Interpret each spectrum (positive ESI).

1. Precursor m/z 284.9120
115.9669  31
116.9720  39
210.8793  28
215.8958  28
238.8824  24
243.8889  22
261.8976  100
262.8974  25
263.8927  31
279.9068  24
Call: Likely inorganic or metal-containing ion. This scan alone may not settle the call. Eluted at 8.6 min.

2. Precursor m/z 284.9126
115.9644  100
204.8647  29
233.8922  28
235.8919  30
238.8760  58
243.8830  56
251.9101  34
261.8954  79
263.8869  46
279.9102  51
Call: No confident formula. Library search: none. Eluted at 8.6 min.

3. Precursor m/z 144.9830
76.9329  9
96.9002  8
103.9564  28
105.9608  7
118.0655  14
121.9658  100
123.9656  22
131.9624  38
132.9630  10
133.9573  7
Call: Likely inorganic or metal-containing ion. Eluted at 8.7 min.

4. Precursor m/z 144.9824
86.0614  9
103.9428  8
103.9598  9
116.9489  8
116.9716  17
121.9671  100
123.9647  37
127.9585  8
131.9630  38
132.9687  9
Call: Likely inorganic or metal-containing ion. Eluted at 8.7 min.

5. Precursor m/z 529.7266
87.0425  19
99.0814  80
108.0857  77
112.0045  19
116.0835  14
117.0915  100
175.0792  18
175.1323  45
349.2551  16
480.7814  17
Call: Fragments with one fitting formula: 99.0814 C6H11O+. No confident formula. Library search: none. Eluted at 8.7 min.

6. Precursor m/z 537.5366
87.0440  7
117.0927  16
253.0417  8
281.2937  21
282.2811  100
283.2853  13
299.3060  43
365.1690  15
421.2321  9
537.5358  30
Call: Likely formula C34H68N2O2 ([M+H]+, ion C34H69N2O2+). This scan alone may not settle the call. Eluted at 8.7 min.
Ranked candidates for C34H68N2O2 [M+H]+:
- N-[2-(hexadecanoylamino)ethyl]hexadecanamide, CCCCCCCCCCCCCCCC(=O)NCCNC(=O)CCCCCCCCCCCCCCC (22%)
- 2-hexyl-N-[2-(2-hexyldecanoylamino)ethyl]decanamide, CCCCCCCCC(CCCCCC)C(=O)NCCNC(=O)C(CCCCCC)CCCCCCCC (5%)
- something else (73%)

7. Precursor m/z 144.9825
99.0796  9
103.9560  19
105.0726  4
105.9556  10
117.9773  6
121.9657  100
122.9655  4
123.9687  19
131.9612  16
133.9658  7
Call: Likely inorganic or metal-containing ion. Eluted at 8.7 min.

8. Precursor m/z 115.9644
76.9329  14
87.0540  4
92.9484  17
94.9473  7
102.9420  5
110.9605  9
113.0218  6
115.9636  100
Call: Likely inorganic or metal-containing ion. Eluted at 8.7 min.

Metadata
Sample origin: Homo sapiens
Acquired on: maXis
Material: stool
Extract: 90% EtOH
Clinical group: vaginal birth
Treatment: antibiotic use within <1 month
Project: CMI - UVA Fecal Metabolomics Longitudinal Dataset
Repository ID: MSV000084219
